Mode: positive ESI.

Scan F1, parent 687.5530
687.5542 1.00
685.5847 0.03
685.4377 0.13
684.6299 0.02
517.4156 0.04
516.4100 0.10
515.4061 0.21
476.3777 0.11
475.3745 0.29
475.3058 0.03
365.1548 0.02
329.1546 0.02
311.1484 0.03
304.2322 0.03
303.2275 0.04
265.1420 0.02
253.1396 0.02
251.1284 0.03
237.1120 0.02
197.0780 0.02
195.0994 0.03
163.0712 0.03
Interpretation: Best ion formula, uncertain: C41H76NaO6+. A better scan would help confirm this. Retention time: 8.4 min.
Peak assignments: 687.5542 C41H76NaO6+ precursor; 515.4061 C31H56NaO4+ (loss of C10H20O2); 475.3745 C28H52NaO4+; 251.1284 C14H19O4+; 237.1120 C13H17O4+; 197.0780 C8H14NaO4+; 195.0994 C9H16NaO3+

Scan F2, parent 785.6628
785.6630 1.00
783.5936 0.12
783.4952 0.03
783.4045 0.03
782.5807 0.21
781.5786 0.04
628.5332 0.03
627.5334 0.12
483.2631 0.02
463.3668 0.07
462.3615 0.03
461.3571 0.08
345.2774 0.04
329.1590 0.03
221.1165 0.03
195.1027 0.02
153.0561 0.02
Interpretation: Best ion formula, uncertain: C50H89O6+. A better scan would help confirm this. Retention time: 8.5 min.

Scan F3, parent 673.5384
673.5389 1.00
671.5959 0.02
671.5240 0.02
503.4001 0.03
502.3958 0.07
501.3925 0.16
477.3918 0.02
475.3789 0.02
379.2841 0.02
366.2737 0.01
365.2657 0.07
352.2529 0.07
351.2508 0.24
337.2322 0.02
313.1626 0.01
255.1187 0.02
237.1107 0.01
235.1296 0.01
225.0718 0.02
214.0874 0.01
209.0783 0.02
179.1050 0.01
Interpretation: Best ion formula, uncertain: C42H73O6+. A better scan would help confirm this. Retention time: 8.6 min.

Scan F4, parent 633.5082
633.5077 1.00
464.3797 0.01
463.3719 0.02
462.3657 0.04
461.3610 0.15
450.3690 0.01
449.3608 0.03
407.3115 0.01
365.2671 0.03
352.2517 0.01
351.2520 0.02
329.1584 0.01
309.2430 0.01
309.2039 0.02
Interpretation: Best ion formula, uncertain: C37H70NaO6+. A better scan would help confirm this. Retention time: 8.7 min.
Peak assignments: 633.5077 C37H70NaO6+ precursor; 461.3610 C27H50NaO4+ (loss of C10H20O2); 407.3115 C23H44NaO4+; 351.2520 C21H35O4+; 309.2430 C19H33O3+; 309.2039 C16H30NaO4+

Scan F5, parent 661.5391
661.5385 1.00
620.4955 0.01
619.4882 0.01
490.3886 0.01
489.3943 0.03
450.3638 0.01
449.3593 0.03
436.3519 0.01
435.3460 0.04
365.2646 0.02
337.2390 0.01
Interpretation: Likely formula C39H74O6 ([M+Na]+, ion C39H74NaO6+). A better scan would help confirm this. Retention time: 8.7 min.
Peak assignments: 661.5385 C39H74NaO6+ precursor; 619.4882 C36H68NaO6+ (loss of C3H6); 449.3593 C26H50NaO4+; 435.3460 C27H47O4+; 365.2646 C20H38NaO4+

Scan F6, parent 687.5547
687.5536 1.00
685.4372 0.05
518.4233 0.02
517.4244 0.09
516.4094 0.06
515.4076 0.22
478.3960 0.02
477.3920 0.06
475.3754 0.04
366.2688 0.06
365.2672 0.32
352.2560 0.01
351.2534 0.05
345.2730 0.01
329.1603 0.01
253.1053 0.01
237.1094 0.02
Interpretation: Best ion formula, uncertain: C41H76NaO6+. Retention time: 8.9 min.
Peak assignments: 687.5536 C41H76NaO6+ precursor; 515.4076 C31H56NaO4+ (loss of C10H20O2); 475.3754 C28H52NaO4+; 351.2534 C21H35O4+; 237.1094 C11H18NaO4+

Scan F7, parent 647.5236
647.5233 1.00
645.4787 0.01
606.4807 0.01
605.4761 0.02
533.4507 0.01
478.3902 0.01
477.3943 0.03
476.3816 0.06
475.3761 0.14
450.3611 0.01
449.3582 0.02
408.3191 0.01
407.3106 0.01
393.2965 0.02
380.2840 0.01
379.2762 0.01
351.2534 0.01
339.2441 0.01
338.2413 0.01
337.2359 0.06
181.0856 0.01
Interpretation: Best ion formula, uncertain: C38H72NaO6+. Retention time: 8.9 min.
Peak assignments: 647.5233 C38H72NaO6+ precursor; 605.4761 C35H66NaO6+ (loss of C3H6); 477.3943 C30H53O4+ (loss of C8H19NaO2); 475.3761 C28H52NaO4+ (loss of C10H20O2); 449.3582 C26H50NaO4+ (loss of C12H22O2); 393.2965 C22H42NaO4+; 351.2534 C21H35O4+; 181.0856 C10H13O3+

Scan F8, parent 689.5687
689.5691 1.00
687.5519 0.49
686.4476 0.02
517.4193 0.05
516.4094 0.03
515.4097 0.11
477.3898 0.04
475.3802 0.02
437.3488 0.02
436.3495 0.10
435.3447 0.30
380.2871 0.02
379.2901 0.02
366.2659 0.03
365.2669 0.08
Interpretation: Best ion formula, uncertain: C41H78NaO6+. A better scan would help confirm this. Retention time: 8.9 min.

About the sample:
Acquired on: maXis
Sample metadata: method: LC-MS/MS, maXis Q-ToF, positive mode; material: synthetic acyl ester mixture with fatty acid C10:0; run type: standard
Title: Synthetic mixtures of acyl esters
Accession: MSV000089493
